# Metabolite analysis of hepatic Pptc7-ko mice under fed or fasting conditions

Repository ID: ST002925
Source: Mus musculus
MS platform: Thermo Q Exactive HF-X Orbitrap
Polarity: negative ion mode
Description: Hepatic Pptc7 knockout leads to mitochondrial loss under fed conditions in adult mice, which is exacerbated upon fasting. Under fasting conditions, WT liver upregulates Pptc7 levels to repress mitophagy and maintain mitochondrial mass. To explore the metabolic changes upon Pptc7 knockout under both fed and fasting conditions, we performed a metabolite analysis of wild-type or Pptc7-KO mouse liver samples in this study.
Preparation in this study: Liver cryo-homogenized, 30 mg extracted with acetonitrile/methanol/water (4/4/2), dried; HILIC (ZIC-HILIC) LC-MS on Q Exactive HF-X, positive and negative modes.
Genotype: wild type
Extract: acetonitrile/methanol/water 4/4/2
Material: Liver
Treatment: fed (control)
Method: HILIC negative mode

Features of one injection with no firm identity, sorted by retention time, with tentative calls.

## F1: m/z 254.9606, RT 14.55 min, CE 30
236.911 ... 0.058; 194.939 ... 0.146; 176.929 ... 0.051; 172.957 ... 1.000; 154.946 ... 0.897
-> Likely inorganic or metal-containing ion. Estimated probability 0.80. The spectrum may be mixed.

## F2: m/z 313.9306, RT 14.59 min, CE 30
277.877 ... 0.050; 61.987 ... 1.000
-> Likely inorganic or metal-containing ion. Estimated probability 0.80.

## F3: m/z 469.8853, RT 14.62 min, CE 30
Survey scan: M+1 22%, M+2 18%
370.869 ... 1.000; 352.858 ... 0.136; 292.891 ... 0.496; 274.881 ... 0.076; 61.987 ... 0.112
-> Likely inorganic or metal-containing ion. Estimated probability 0.80.

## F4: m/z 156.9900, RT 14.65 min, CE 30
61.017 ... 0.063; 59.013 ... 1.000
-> Neutral losses: H3PO4 to 59.013. The spectrum may be mixed.

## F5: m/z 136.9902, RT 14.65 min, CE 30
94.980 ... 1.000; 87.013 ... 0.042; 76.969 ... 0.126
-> Likely inorganic or metal-containing ion. A better scan would help confirm this. Estimated probability 0.72.

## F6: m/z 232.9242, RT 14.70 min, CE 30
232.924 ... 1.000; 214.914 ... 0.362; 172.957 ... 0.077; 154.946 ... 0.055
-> Likely inorganic or metal-containing ion. Estimated probability 0.80.

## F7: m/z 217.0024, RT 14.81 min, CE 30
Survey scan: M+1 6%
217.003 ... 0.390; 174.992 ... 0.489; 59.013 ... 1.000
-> Candidate ion formulas, none certain: C4H11O6P2- (80% of fragment height). Neutral losses: C2H2O to 174.992.

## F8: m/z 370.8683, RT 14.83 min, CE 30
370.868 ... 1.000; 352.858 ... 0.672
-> Likely inorganic or metal-containing ion. A better scan would help confirm this. Estimated probability 0.78.
